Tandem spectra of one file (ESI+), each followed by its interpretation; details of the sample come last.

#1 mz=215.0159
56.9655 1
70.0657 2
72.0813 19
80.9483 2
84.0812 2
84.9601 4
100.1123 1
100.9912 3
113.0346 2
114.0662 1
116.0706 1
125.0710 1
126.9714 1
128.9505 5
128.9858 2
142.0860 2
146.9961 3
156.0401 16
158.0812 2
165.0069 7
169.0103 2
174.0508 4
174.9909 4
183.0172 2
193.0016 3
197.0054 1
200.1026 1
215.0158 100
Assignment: Tentative composition C6H8NaO7+. RT 19 s.

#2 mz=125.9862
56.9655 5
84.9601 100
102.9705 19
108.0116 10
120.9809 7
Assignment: Probably not a sample metabolite as such: calcium adduct ion, CaC3H4NO2+. RT 19 s.

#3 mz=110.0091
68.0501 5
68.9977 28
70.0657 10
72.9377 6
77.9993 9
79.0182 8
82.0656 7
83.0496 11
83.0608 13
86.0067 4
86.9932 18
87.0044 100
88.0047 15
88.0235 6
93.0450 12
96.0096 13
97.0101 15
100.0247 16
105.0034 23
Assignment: No confident match or formula. RT 20 s.

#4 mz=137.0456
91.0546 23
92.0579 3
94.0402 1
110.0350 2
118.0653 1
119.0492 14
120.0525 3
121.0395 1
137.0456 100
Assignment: Ion formula C5H5N4O+; adduct and structure open. RT 20 s.

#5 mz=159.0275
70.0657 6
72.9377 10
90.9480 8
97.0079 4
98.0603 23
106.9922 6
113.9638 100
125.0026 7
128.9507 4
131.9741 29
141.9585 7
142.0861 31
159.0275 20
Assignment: Likely inorganic or metal-containing ion. A better scan would help confirm this. RT 21 s.

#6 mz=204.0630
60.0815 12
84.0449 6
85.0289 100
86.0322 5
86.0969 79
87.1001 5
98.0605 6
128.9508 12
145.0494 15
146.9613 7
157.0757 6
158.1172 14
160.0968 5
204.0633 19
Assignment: Tentative composition C9H11NNaO3+. Another ion of the same compound would help confirm this. RT 22 s.

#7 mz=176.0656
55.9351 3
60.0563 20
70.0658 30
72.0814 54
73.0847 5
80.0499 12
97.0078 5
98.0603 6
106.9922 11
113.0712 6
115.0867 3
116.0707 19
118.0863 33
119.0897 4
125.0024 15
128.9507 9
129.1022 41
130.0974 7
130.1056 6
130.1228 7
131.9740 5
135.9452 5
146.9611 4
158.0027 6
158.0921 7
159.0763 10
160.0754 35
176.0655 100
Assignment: Small ions: 113.0712 C5H9N2O+, 98.0603 C5H8NO+. RT 23 s.

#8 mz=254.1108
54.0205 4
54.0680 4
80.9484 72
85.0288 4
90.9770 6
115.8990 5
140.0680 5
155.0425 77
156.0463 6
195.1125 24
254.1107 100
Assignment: Ion formula C9H17N3NaO4+; adduct and structure open. Another ion of the same compound would help confirm this. RT 23 s.

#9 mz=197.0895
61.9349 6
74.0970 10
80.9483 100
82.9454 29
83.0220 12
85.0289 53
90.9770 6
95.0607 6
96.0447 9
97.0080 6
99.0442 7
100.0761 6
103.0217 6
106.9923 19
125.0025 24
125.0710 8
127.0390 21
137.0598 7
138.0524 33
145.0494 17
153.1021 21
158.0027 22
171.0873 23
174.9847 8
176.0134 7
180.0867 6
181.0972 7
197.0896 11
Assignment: Small ions: 125.0710 C6H9N2O+, 100.0761 C5H10NO+, 99.0442 C5H7O2+, 85.0289 C4H5O2+. RT 23 s.

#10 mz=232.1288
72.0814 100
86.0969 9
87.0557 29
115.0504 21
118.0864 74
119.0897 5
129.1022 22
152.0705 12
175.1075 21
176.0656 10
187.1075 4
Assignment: Tentatively Gly-Gly-Val, CC(C)C(NC(=O)CNC(=O)CN)C(=O)O or a related isomer (C9H17N3O4, [M+H]+). Class: Carboxylic acids and derivatives. RT 24 s.
Ranked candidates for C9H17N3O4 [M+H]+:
Gly-Gly-Val, CC(C)C(NC(=O)CNC(=O)CN)C(=O)O: 65%
2-[[2-[(2-aminoacetyl)amino]acetyl]amino]pentanoic acid, CCCC(NC(=O)CNC(=O)CN)C(=O)O: 5%
not listed: 30%
Peak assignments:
72.0814 C4H10N+
86.0969 C5H12N+
87.0557 C3H7N2O+
115.0504 C4H7N2O2+
118.0864 C5H12NO2+
129.1022 C6H13N2O+
152.0705 C8H10NO2+ (loss of CH8N2O2)
175.1075 C7H15N2O3+ (loss of C2H3NO)
187.1075 C8H15N2O3+ (loss of CH3NO)

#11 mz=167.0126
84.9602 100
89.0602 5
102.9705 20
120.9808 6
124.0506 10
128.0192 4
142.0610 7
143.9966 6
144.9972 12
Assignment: Probably not a sample metabolite as such: calcium adduct ion, CaC5H7N2O2+. A better scan would help confirm this. RT 25 s.

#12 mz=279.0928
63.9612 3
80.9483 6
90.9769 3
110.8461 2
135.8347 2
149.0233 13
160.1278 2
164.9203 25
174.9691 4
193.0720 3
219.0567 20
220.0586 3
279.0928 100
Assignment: Tentative composition C18H16OP+. A better scan would help confirm this. RT 25 s.

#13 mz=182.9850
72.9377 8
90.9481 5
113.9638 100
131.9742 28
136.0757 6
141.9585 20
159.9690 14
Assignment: Likely inorganic or metal-containing ion. RT 27 s.

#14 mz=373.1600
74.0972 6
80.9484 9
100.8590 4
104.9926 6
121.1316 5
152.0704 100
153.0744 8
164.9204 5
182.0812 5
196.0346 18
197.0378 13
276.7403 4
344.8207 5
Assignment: C16H25N2O8+; most likely C16H21NO8 as [M+NH4]+. No structure assigned. RT 28 s.
Ranked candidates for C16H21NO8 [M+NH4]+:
CCOC(=O)C1OC(Oc2ccc(NC(C)=O)cc2)C(O)C(O)C1O (in silico): 15%
CC(=O)Nc1ccc(OC2OC(COC(C)=O)C(O)C(O)C2O)cc1: 7%
not listed: 78%
Peak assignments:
74.0972 C4H12N+
152.0704 C8H10NO2+
182.0812 C9H12NO3+

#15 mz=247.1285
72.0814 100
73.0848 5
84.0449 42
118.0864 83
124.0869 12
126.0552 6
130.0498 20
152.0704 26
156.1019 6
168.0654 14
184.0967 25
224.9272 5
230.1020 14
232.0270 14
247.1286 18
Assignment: Tentatively gamma-glutamylvaline, CC(C)C(NC(=O)CCC(N)C(=O)O)C(=O)O (C10H18N2O5, [M+H]+). Class: Carboxylic acids and derivatives. RT 28 s.
Ranked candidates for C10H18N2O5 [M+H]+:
gamma-glutamylvaline, CC(C)C(NC(=O)CCC(N)C(=O)O)C(=O)O: 69%
2-amino-5-[[(1S)-1-carboxybutyl]amino]-5-oxopentanoic acid, CCCC(NC(=O)CCC(N)C(=O)O)C(=O)O: 4%
not listed: 27%
Peak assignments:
72.0814 C4H10N+
84.0449 C4H6NO+
118.0864 C5H12NO2+
126.0552 C6H8NO2+
130.0498 C5H8NO3+
152.0704 C8H10NO2+ (loss of C2H9NO3)
156.1019 C8H14NO2+ (loss of C2H5NO3)
168.0654 C8H10NO3+ (loss of C2H9NO2)
184.0967 C9H14NO3+ (loss of CH5NO2)
230.1020 C10H16NO5+ (loss of NH3)
247.1286 C10H19N2O5+ (precursor)

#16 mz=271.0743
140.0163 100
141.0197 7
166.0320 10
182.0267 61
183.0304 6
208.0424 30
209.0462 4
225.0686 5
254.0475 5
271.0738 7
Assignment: Likely 3-(Cystein-S-yl)paracetamol, CC(=O)Nc1ccc(O)c(SCC(N)C(=O)O)c1 (C11H14N2O4S, [M+H]+). Class: Carboxylic acids and derivatives. RT 30 s.
Ranked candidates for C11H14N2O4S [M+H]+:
3-(Cystein-S-yl)paracetamol, CC(=O)Nc1ccc(O)c(SCC(N)C(=O)O)c1: 76%
not listed: 24%
Peak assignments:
140.0163 C6H6NOS+
166.0320 C8H8NOS+
182.0267 C8H8NO2S+ (piece *Sc1cc(NC(C)=O)ccc1O)
208.0424 C10H10NO2S+ (loss of CH5NO2)
225.0686 C10H13N2O2S+ (loss of CH2O2)
254.0475 C11H12NO4S+ (loss of NH3)
271.0738 C11H15N2O4S+ (precursor)

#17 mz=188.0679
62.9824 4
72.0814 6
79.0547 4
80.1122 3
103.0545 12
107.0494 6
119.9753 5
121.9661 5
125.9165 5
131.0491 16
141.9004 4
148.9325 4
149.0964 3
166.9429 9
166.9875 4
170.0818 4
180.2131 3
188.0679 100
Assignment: Tentative composition C9H11NNaO2+. A better scan would help confirm this. RT 31 s.

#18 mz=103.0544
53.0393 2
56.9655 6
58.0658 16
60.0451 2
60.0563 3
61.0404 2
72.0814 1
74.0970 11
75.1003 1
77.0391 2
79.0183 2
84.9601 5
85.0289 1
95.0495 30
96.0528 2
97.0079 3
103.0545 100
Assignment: Ion formula C8H7+; adduct and structure open. Possibly formed in the source. RT 31 s.

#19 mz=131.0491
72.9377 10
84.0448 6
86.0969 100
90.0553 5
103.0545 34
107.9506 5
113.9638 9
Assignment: Losses from the precursor: CO to 103.0545. Small ions: 103.0545 C8H7+. RT 32 s.

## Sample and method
Organism: Homo sapiens
MS platform: Q Exactive
Material: blood plasma
Project: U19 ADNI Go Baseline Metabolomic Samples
Tags: plasma
